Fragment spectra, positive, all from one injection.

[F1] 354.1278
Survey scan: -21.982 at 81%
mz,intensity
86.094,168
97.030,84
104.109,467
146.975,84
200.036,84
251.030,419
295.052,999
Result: Best ion formula, uncertain: C11H26NNaO8P+. This ion alone may not settle the call. Much of the strong signal is not assigned to this ion. Retention 390 s.

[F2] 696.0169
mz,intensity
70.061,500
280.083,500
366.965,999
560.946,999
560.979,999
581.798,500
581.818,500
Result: Likely inorganic or metal-containing ion. The spectrum may be mixed. Retention 392 s.

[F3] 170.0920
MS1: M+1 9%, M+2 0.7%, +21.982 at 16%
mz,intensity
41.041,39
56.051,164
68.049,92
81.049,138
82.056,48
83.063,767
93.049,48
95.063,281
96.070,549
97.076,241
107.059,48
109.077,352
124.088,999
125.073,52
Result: Composition C7H12N3O2+; not identified further. This scan alone may not settle the call. Much of the strong signal is not assigned to this ion. Retention 384 s.

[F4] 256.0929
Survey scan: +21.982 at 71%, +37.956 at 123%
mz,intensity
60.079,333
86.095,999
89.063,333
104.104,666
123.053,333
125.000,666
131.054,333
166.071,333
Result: Composition C8H19NO6P+; not identified further. This scan alone may not settle the call. Much of the strong signal is not assigned to this ion. Retention 393 s.

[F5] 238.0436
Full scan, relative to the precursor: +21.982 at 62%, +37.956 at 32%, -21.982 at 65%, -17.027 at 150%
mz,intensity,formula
43.020,46,
46.064,46,C2H8N+
115.036,182,C3H8NaO3+
120.961,46,
137.068,46,
145.987,46,
176.980,46,
176.996,91,
177.002,91,
195.002,999,C3H9NaO6P+ loss of C2H5N
Result: [M+Na]+ of C5H14NO6P; best candidate, uncertain: glycerol-3-phosphoethanolamine, NCCOP(=O)(O)OCC(O)CO. Retention 383 s.
Chance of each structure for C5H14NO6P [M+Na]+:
  0.59 glycerol-3-phosphoethanolamine, NCCOP(=O)(O)OCC(O)CO
  0.41 other

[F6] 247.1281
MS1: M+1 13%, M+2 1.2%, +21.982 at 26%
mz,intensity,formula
41.041,41,
55.056,83,
56.049,41,C3H6N+
72.080,999,C4H10N+
84.043,958,C4H6NO+
86.094,152,
102.050,41,
118.085,83,C5H12NO2+
124.084,62,
124.091,62,
130.049,62,C5H8NO3+
156.101,163,C8H14NO2+ loss of C2H5NO3
184.097,215,C9H14NO3+ loss of CH5NO2
230.101,62,C10H16NO5+ loss of NH3
Result: [M+H]+ of C10H18N2O5; best candidate, uncertain: gamma-glutamylvaline, CC(C)C(NC(=O)CCC(N)C(=O)O)C(=O)O. Class: Carboxylic acids and derivatives. Retention 384 s.
Chance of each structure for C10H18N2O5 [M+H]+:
  0.69 gamma-glutamylvaline, CC(C)C(NC(=O)CCC(N)C(=O)O)C(=O)O
  0.04 2-amino-5-[[(1S)-1-carboxybutyl]amino]-5-oxopentanoic acid, CCCC(NC(=O)CCC(N)C(=O)O)C(=O)O
  0.27 other

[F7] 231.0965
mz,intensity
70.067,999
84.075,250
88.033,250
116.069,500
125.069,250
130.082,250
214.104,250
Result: Best ion formula, uncertain: C9H15N2O5+. This scan alone may not settle the call. Much of the strong signal is not assigned to this ion. Retention 393 s.

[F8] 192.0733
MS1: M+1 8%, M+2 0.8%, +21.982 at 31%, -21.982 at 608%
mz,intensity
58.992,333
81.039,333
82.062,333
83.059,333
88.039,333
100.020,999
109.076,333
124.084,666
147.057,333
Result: Composition C7H11N3NaO2+; not identified further. This ion alone may not settle the call. Much of the strong signal is not assigned to this ion. Retention 384 s.

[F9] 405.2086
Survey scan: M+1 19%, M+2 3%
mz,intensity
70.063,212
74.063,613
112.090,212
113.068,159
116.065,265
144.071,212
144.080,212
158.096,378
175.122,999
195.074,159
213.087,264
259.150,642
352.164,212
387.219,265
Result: Mass differences fit C6H10O4 to 259.150. Low-mass fragments fit 158.096 C11H12N+. No confident formula. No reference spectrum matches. Retention 386 s.

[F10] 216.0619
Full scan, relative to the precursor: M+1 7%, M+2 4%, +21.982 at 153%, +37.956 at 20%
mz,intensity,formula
44.050,999,C2H6N+
62.062,31,
98.985,66,H4O4P+
Result: Likely glycerol-3-phosphoethanolamine, NCCOP(=O)(O)OCC(O)CO (C5H14NO6P, [M+H]+). Retention 383 s.
Chance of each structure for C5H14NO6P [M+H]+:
  0.77 glycerol-3-phosphoethanolamine, NCCOP(=O)(O)OCC(O)CO
  0.23 other

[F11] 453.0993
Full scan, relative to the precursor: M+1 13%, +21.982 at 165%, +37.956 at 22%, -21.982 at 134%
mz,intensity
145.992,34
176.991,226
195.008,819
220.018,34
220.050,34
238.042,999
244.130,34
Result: [2M+Na]+ of C5H14NO6P; best candidate, uncertain: glycerol-3-phosphoethanolamine, NCCOP(=O)(O)OCC(O)CO. This ion alone may not settle the call. Retention 385 s.

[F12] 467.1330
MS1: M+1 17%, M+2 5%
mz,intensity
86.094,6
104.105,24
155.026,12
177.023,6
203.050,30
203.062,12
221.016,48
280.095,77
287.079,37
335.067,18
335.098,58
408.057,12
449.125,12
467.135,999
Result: Mass differences fit H2O to 449.125, C3H9N to 408.057. No confident formula. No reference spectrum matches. Retention 382 s.

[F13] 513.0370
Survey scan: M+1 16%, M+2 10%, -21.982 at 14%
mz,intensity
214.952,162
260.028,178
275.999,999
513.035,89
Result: Candidate ion formulas, none certain: C12H20N4NaO13P2+ 0.40. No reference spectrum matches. Retention 385 s.

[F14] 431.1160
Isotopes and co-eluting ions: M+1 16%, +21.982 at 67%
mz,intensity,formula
44.050,713,C2H6N+
62.059,716,C2H8NO+
155.005,34,
173.024,103,
173.035,69,
198.053,669,C5H13NO5P+
216.068,999,
251.093,34,
339.012,34,
370.000,34,
Result: Best ion formula, uncertain: C10H29N2O12P2+. Retention 384 s.

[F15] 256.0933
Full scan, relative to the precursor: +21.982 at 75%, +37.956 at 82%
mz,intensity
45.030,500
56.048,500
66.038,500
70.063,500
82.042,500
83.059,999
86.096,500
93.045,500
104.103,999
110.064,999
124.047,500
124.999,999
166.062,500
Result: Composition C8H19NO6P+; not identified further. This scan alone may not settle the call. Much of the strong signal is not assigned to this ion. Retention 392 s.

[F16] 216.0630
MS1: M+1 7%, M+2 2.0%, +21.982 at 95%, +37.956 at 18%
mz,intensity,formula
44.050,999,C2H6N+
98.990,67,
Result: Likely glycerol-3-phosphoethanolamine, NCCOP(=O)(O)OCC(O)CO (C5H14NO6P, [M+H]+). Retention 387 s.
Chance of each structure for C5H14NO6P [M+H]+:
  0.77 glycerol-3-phosphoethanolamine, NCCOP(=O)(O)OCC(O)CO
  0.23 other

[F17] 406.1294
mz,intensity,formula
96.054,110,
126.054,55,
133.055,110,
156.024,55,
168.005,55,
186.082,55,
203.042,55,
203.054,110,C8H11O6+
226.065,165,
244.082,165,C10H14NO6+
305.076,110,
305.093,110,
388.110,349,
406.129,999,C14H25NNaO11+ precursor
Result: Composition C14H25NNaO11+; not identified further. Class: Organooxygen compounds. This scan alone may not settle the call. Retention 382 s.

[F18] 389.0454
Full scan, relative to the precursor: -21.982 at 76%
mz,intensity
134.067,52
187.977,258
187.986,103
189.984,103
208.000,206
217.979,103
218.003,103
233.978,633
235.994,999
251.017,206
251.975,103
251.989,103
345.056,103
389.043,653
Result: Mass differences fit CO2 to 345.056. No confident formula. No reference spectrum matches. Retention 382 s.

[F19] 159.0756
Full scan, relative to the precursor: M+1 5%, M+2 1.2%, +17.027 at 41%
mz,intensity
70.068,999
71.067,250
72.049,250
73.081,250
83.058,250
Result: Best ion formula, uncertain: C6H11N2O3+. This ion alone may not settle the call. Much of the strong signal is not assigned to this ion. Retention 382 s.

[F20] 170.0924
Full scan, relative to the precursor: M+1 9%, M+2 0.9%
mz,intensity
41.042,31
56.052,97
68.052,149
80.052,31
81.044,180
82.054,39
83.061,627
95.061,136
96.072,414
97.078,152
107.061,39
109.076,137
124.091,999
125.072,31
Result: Composition C7H12N3O2+; not identified further. This scan alone may not settle the call. Retention 386 s.

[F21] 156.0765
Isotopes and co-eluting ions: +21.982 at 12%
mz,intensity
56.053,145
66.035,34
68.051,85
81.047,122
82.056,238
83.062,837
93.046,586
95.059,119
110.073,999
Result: Best ion formula, uncertain: C6H10N3O2+. The call may need more than this one scan. Retention 392 s.

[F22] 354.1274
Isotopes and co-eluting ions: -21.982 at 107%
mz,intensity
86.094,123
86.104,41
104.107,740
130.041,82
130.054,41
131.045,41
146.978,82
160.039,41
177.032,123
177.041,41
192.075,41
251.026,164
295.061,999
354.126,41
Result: Best ion formula, uncertain: C11H26NNaO8P+. This ion alone may not settle the call. Much of the strong signal is not assigned to this ion. Retention 386 s.

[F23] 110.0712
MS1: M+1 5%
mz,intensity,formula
42.034,64,C2H4N+ loss of C3H4N2
43.044,64,
54.031,64,
54.038,64,
55.039,64,
56.052,747,
66.033,318,C4H4N+ loss of CH4N2
81.047,191,
82.051,255,
83.061,999,C4H7N2+ loss of HCN
93.045,318,C5H5N2+ loss of NH3
110.069,127,
Result: Likely formula C5H7N3 ([M+H]+, ion C5H8N3+). This scan alone may not settle the call. Retention 385 s.
Chance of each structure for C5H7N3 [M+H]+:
  0.06 2-(1H-imidazol-5-yl)ethenamine, NC=Cc1cnc[nH]1
  0.05 3,4-diaminopyridine, N=c1cc[nH]cc1N
  0.03 5-ethenyl-1H-imidazol-4-amine, C=Cc1[nH]cnc1N
  0.86 other

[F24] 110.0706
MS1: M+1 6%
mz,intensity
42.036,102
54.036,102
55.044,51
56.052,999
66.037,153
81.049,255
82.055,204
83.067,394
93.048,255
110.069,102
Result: Likely formula C5H7N3 ([M+H]+, ion C5H8N3+). Much of the strong signal is not assigned to this ion. Retention 384 s.

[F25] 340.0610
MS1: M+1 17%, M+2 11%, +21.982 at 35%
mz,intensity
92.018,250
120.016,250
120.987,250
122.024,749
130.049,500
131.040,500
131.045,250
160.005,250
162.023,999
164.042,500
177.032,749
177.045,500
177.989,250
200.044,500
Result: Candidate ion formulas, none certain: C13H14N3O6S+ 0.13. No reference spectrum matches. Retention 390 s.

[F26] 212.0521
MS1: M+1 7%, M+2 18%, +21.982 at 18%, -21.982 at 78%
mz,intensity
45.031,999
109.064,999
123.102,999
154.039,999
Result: Composition C7H11NNaO5+; not identified further. This ion alone may not settle the call. Much of the strong signal is not assigned to this ion. Retention 393 s.

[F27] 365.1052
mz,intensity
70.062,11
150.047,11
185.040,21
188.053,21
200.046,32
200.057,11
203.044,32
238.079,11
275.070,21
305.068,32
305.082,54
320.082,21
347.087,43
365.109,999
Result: Mass differences fit CH3NO to 320.082, C2H4O2 to 305.082, C6H12O6 to 185.040. No confident formula. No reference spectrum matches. Retention 387 s.

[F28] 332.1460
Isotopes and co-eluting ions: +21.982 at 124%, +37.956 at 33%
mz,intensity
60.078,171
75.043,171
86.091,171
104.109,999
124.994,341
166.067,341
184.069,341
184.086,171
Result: Best ion formula, uncertain: C11H27NO8P+. This scan alone may not settle the call. Much of the strong signal is not assigned to this ion. Retention 390 s.

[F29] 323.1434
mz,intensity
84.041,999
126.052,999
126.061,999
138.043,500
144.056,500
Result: Composition C12H23N2O8+; not identified further. This scan alone may not settle the call. Retention 395 s.

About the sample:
Species: Homo sapiens
Instrument: ABI Sciex 6600 TripleTOF
Strain: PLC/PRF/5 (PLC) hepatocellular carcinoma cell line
Material: Cultured cells
Genotype: circLARP2 knockout
Sample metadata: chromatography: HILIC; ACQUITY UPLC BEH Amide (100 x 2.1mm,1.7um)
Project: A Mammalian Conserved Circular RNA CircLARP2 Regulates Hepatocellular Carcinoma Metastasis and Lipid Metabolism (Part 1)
